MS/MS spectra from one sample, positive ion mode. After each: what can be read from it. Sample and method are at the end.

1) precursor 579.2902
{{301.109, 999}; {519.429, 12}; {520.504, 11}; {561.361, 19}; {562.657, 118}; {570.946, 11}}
The ion is C32H44NaO8+. A better scan would help confirm this. RT = 5381 s

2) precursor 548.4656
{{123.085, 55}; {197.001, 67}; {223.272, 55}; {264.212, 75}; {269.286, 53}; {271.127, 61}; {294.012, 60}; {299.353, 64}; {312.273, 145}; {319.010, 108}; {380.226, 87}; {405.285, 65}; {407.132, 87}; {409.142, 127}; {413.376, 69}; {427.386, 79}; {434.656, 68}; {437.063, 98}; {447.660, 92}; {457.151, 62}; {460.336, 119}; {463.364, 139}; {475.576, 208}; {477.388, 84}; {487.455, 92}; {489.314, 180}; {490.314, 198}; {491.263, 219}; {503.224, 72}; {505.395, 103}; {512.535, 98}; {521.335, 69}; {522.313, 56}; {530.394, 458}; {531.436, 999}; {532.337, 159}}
Best ion formula, uncertain: C34H62NO4+. RT = 5382 s

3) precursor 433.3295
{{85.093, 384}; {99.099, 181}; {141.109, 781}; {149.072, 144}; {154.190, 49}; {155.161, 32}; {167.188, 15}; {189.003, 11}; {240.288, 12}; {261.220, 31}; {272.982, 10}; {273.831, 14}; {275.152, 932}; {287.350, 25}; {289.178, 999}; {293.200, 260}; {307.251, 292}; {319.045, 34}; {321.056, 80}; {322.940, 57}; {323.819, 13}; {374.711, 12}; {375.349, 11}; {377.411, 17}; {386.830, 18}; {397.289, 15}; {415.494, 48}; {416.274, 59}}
Best ion formula, uncertain: C27H45O4+. Much of the strong signal is not assigned to this ion. RT = 5380 s

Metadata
Organism or sample type: Homo sapiens
Instrument: LTQ Orbitrap Velos
Time: 0 h
Extract: MPLEx chloroform phase (lipids)
Treatment: icMERS-CoV infection
Material: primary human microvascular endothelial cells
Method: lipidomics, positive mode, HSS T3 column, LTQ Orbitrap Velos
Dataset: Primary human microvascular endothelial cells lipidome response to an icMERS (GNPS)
